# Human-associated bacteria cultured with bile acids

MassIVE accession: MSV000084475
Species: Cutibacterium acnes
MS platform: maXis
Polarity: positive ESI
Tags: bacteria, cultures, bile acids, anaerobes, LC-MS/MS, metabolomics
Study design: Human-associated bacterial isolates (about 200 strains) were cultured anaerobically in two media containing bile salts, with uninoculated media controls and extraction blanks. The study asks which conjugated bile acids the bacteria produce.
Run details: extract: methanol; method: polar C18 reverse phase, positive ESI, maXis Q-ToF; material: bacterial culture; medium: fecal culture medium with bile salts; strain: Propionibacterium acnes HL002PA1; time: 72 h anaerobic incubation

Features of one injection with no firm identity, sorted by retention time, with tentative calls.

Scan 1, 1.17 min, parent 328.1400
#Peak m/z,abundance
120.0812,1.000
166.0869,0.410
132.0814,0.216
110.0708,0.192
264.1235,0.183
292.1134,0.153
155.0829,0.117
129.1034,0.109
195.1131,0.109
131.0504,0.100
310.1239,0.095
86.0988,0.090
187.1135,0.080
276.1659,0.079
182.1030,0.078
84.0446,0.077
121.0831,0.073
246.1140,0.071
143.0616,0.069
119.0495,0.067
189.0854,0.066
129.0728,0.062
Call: C15H22NO7+; most likely C15H21NO7 as [M+H]+. No structure assigned. This scan alone may not settle the call.
Peak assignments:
- 264.1235: C14H18NO4+ loss of CH2O2 + H2O
- 182.1030: C6H16NO5+
- 166.0869: C9H12NO2+
- 132.0814: C9H10N+
- 120.0812: C8H10N+
- 119.0495: C8H7O+
- 84.0446: C4H6NO+

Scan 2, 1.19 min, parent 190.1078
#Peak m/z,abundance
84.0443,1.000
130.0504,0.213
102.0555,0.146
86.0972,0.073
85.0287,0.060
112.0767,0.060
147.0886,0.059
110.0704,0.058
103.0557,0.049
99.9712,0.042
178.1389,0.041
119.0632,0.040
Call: Composition C8H16NO4+; not identified further. Class: Carboxylic acids and derivatives. This scan alone may not settle the call.
Peak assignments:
- 130.0504: C5H8NO3+ loss of C3H8O
- 102.0555: C4H8NO2+ loss of C4H8O2
- 86.0972: C5H12N+
- 85.0287: C4H5O2+
- 84.0443: C4H6NO+

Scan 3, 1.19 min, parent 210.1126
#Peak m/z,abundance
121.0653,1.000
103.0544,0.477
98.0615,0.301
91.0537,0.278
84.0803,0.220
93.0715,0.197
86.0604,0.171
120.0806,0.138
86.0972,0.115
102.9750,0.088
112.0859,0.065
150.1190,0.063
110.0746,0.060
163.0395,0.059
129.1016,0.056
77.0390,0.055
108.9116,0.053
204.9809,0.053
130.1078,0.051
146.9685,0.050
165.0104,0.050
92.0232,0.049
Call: C11H16NO3+; most likely C11H15NO3 as [M+H]+. No structure assigned.
Peak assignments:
- 121.0653: C8H9O+ loss of C3H7NO2
- 120.0806: C8H10N+ loss of C3H6O3
- 103.0544: C8H7+
- 91.0537: C7H7+
- 86.0972: C5H12N+
- 86.0604: C4H8NO+
- 84.0803: C5H10N+
- 77.0390: C6H5+

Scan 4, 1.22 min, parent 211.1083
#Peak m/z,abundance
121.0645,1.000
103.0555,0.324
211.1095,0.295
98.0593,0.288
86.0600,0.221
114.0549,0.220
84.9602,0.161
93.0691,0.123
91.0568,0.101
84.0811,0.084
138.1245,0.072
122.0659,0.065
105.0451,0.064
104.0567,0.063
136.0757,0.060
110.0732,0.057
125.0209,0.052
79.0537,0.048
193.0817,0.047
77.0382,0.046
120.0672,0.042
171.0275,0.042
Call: Ion formula probably C10H15N2O3+.
Peak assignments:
- 211.1095: C10H15N2O3+ (precursor)
- 136.0757: C8H10NO+ loss of C2H5NO2
- 121.0645: C8H9O+ loss of C2H6N2O2
- 114.0549: C5H8NO2+ loss of C5H7NO
- 105.0451: C6H5N2+
- 98.0593: C5H8NO+
- 93.0691: C7H9+
- 86.0600: C4H8NO+
- 84.0811: C5H10N+
- 79.0537: C6H7+
- 77.0382: C6H5+

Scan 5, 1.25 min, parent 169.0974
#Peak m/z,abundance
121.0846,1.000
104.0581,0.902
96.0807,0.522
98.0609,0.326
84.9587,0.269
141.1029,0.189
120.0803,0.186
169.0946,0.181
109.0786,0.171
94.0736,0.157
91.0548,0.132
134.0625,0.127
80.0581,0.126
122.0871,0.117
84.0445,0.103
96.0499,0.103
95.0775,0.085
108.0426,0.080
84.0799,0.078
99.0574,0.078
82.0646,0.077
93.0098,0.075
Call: Ion formula probably C8H13N2O2+.

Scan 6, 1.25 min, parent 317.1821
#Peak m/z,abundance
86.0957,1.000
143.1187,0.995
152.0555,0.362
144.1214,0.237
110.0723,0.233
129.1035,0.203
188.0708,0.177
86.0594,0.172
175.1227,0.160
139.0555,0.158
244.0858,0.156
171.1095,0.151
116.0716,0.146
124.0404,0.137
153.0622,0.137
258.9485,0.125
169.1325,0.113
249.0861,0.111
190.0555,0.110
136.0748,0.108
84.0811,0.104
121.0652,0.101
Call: C13H25N4O5+; most likely C13H24N4O5 as [M+H]+. No structure assigned. This scan alone may not settle the call.
Candidates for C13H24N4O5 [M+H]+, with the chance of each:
- Gly-Leu-Gln, CC(C)CC(NC(=O)CN)C(=O)NC(CCC(N)=O)C(=O)O: 6%
- Gly-Ile-Gln, CCC(C)C(NC(=O)CN)C(=O)NC(CCC(N)=O)C(=O)O: 3%
- CCC(C)C(NC(=O)CNC(=O)CN)C(=O)NC(C)C(=O)O: 3%
- other: 88%
Peak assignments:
- 188.0708: C11H10NO2+
- 175.1227: C11H15N2+
- 169.1325: C9H17N2O+
- 152.0555: C4H10NO5+
- 143.1187: C7H15N2O+
- 136.0748: C8H10NO+
- 121.0652: C8H9O+
- 86.0957: C5H12N+
- 86.0594: C4H8NO+
- 84.0811: C5H10N+

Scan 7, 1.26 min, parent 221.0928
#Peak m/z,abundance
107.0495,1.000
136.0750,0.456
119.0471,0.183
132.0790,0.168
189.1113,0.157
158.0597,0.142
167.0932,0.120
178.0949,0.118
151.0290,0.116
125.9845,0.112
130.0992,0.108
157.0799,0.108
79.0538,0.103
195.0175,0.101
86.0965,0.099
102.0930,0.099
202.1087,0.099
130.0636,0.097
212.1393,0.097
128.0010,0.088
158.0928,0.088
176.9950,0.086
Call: Ion formula probably C11H13N2O3+.
Candidates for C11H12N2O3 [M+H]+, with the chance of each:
- O=C1CNC(=O)C(Cc2ccc(O)cc2)N1: 21%
- other: 79%
Peak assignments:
- 167.0932: C9H13NO2+•
- 158.0597: C10H8NO+ loss of CH5NO2
- 136.0750: C8H10NO+ loss of C3H3NO2
- 107.0495: C7H7O+
- 79.0538: C6H7+

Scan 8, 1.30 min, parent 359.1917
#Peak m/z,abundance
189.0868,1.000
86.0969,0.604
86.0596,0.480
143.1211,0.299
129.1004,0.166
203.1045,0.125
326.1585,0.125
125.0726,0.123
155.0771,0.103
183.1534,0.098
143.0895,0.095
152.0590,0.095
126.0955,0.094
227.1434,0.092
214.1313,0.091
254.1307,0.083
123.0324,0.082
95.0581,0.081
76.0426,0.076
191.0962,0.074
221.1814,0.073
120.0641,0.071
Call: C15H27N4O6+; most likely C15H26N4O6 as [M+H]+. No structure assigned. Class: Carboxylic acids and derivatives. This scan alone may not settle the call.
Candidates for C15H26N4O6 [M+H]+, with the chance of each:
- CC(C)CC(NC(=O)CN)C(=O)N1CC(O)CC1C(=O)NCC(=O)O (in silico): 9%
- CCC(C)C(NC(=O)CN)C(=O)N1CC(O)CC1C(=O)NCC(=O)O (in silico): 4%
- other: 87%
Peak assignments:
- 326.1585: C14H22N4O5+•
- 189.0868: C7H13N2O4+
- 86.0969: C5H12N+
- 86.0596: C4H8NO+

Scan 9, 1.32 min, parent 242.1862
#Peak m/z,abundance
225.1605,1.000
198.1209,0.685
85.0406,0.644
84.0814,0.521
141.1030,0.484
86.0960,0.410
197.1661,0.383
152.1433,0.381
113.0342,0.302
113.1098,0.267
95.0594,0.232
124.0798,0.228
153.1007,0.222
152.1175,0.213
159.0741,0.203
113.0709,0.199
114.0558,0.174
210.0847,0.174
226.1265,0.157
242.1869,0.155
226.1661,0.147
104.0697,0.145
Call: Ion formula probably C12H24N3O2+.
Peak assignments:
- 242.1869: C12H24N3O2+ (precursor)
- 225.1605: C12H21N2O2+ loss of NH3
- 152.1433: C10H18N+ loss of C2H6N2O2
- 152.1175: C8H14N3+ loss of C4H10O2
- 141.1030: C7H13N2O+
- 114.0558: C5H8NO2+
- 113.0709: C5H9N2O+
- 113.0342: C4H5N2O2+
- 104.0697: C4H10NO2+
- 95.0594: C5H7N2+
- 86.0960: C5H12N+
- 85.0406: C3H5N2O+
- 84.0814: C5H10N+

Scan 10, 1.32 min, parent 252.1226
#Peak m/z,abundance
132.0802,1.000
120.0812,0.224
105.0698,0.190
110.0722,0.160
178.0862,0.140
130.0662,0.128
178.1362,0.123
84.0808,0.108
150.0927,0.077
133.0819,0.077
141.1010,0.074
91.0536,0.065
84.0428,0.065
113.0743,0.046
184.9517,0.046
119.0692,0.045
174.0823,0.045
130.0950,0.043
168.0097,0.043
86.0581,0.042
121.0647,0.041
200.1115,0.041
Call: Ion formula probably C13H18NO4+.
Peak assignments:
- 178.1362: C12H18O+•
- 178.0862: C10H12NO2+ loss of C3H6O2
- 132.0802: C9H10N+
- 121.0647: C8H9O+
- 120.0812: C8H10N+
- 105.0698: C8H9+
- 91.0536: C7H7+
- 84.0808: C5H10N+

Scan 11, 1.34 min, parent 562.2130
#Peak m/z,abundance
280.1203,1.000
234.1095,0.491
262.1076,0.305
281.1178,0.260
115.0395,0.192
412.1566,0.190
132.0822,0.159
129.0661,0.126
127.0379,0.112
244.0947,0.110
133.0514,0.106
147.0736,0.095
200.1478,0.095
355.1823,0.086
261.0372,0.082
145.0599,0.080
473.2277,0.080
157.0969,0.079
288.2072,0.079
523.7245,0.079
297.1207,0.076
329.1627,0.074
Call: Ion formula probably C24H36NO14+. This scan alone may not settle the call.
Peak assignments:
- 281.1178: C18H17O3+
- 262.1076: C14H16NO4+
- 244.0947: C11H16O6+•
- 133.0514: C8H7NO+•
- 115.0395: C5H7O3+

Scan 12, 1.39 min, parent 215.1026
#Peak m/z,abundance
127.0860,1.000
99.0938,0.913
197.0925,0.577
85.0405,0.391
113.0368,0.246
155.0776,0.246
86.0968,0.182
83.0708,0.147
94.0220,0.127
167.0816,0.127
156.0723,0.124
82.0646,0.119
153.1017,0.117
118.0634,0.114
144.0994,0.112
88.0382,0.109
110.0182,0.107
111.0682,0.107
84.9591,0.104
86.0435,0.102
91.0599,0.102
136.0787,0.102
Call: C9H15N2O4+; most likely C9H14N2O4 as [M+H]+. No structure assigned.

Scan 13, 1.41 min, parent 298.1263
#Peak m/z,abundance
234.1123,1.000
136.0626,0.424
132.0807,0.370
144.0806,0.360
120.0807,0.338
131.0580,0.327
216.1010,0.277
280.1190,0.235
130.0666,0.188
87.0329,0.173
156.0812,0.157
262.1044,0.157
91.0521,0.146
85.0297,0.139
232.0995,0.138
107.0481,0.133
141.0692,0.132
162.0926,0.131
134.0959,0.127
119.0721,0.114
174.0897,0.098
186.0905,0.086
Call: C14H20NO6+; most likely C14H19NO6 as [M+H]+. No structure assigned.
Candidates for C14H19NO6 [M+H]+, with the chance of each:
- O=C(O)C(Cc1ccccc1)NCC1(O)OCC(O)C1O: 38%
- O=CC(O)C(O)C(O)CNC(Cc1ccccc1)C(=O)O (in silico): 3%
- other: 59%
Peak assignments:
- 280.1190: C14H18NO5+ loss of H2O
- 234.1123: C13H16NO3+ loss of CH2O2 + H2O
- 216.1010: C13H14NO2+ loss of CH6O4
- 186.0905: C12H12NO+
- 156.0812: C11H10N+
- 144.0806: C10H10N+
- 141.0692: C11H9+
- 134.0959: C9H12N+
- 132.0807: C9H10N+
- 120.0807: C8H10N+
- 119.0721: C8H9N+•

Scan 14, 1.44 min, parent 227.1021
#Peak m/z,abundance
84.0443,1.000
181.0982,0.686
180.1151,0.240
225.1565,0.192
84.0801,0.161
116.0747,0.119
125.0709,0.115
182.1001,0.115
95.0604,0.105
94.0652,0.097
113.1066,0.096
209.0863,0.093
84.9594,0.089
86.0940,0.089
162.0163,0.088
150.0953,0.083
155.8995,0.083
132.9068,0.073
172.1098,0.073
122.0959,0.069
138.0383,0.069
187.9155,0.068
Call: C10H15N2O4+; most likely C10H14N2O4 as [M+H]+. No structure assigned. Class: Carboxylic acids and derivatives.
Peak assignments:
- 181.0982: C9H13N2O2+ loss of CH2O2
- 125.0709: C6H9N2O+
- 122.0959: C8H12N+
- 113.1066: C6H13N2+
- 95.0604: C5H7N2+
- 94.0652: C6H8N+
- 84.0801: C5H10N+
- 84.0443: C4H6NO+

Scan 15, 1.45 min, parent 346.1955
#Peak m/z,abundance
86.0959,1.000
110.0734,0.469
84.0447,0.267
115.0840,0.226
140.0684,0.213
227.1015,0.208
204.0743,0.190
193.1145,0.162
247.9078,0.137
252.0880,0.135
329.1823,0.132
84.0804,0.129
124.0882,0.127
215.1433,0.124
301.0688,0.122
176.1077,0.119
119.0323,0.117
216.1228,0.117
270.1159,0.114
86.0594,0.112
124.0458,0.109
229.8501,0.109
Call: Ion formula probably C15H28N3O6+. This scan alone may not settle the call.
Candidates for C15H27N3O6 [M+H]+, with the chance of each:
- Leu-Asp-Val, CC(C)CC(N)C(=O)NC(CC(=O)O)C(=O)NC(C(=O)O)C(C)C: 10%
- Leu-Val-Asp, CC(C)CC(N)C(=O)NC(C(=O)NC(CC(=O)O)C(=O)O)C(C)C: 9%
- Ile-Val-Asp, CCC(C)C(N)C(=O)NC(C(=O)NC(CC(=O)O)C(=O)O)C(C)C: 8%
- Ile-Asp-Val, CCC(C)C(N)C(=O)NC(CC(=O)O)C(=O)NC(C(=O)O)C(C)C: 5%
- Val-Leu-Asp, CC(C)CC(NC(=O)C(N)C(C)C)C(=O)NC(CC(=O)O)C(=O)O: 5%
- other: 63%
Peak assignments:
- 227.1015: C10H15N2O4+
- 216.1228: C10H18NO4+
- 176.1077: C11H14NO+
- 86.0959: C5H12N+
- 86.0594: C4H8NO+
- 84.0804: C5H10N+
- 84.0447: C4H6NO+

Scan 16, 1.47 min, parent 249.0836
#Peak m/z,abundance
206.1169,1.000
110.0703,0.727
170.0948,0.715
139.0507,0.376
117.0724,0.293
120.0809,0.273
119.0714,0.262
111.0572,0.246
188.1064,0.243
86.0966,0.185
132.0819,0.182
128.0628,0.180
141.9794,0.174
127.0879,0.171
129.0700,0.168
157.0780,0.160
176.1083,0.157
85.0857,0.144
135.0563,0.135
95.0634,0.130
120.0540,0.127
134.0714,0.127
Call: Ion formula probably C10H14N2NaO4+. This scan alone may not settle the call.

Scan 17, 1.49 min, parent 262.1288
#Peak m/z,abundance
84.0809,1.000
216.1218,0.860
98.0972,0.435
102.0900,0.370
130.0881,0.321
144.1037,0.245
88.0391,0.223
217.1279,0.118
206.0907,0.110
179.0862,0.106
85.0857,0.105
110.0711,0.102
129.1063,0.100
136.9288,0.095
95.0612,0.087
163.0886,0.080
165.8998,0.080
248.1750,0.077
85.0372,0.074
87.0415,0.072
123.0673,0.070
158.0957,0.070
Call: C11H20NO6+; most likely C11H19NO6 as [M+H]+. No structure assigned. Class: Carboxylic acids and derivatives.
Peak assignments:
- 216.1218: C10H18NO4+ loss of CH2O2
- 98.0972: C6H12N+
- 88.0391: C3H6NO2+
- 84.0809: C5H10N+

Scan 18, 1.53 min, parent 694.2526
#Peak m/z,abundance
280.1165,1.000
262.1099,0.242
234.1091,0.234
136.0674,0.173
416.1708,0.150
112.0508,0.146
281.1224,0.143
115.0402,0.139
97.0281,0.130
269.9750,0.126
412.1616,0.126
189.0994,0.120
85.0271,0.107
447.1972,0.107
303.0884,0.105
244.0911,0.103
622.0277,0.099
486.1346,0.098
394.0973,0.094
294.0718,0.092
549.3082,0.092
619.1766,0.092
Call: Ion formula probably C29H44NO18+. This scan alone may not settle the call.
Peak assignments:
- 412.1616: C19H26NO9+
- 394.0973: C14H20NO12+
- 303.0884: C19H13NO3+•
- 280.1165: C14H18NO5+
- 97.0281: C5H5O2+

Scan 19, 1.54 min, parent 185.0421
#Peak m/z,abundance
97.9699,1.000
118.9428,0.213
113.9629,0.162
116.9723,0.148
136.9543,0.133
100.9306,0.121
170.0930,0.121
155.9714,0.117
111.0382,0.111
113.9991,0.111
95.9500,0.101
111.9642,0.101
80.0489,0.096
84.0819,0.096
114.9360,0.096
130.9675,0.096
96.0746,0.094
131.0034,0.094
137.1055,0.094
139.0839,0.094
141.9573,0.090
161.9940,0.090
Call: Low-mass fragments fit 80.0489 C5H6N+. Formula: undetermined. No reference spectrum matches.

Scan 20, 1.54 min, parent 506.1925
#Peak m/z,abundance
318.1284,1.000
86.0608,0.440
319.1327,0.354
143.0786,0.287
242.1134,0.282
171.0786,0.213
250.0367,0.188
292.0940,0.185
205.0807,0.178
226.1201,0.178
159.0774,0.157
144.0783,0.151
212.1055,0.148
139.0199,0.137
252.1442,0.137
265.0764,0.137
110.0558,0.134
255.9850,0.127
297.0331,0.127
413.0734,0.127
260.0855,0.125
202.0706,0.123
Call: Low-mass fragments fit 86.0608 C4H8NO+. Formula: undetermined. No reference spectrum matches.

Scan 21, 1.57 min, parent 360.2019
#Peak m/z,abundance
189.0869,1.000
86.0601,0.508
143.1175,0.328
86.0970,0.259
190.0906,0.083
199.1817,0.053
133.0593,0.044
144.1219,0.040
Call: Low-mass fragments fit 86.0970 C5H12N+, 86.0601 C4H8NO+. Commonly read as 86.0970 (leucine or isoleucine immonium), though other structures fit. Formula: undetermined. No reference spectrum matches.

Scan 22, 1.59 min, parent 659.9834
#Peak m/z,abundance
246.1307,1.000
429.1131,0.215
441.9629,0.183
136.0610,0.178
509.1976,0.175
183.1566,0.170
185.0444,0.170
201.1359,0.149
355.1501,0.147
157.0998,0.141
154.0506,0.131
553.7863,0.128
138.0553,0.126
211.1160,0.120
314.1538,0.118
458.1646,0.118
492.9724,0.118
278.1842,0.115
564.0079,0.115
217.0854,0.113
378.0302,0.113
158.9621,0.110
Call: Low-mass fragments fit 154.0506 C7H8NO3+, 138.0553 C7H8NO2+. Formula: undetermined. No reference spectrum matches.
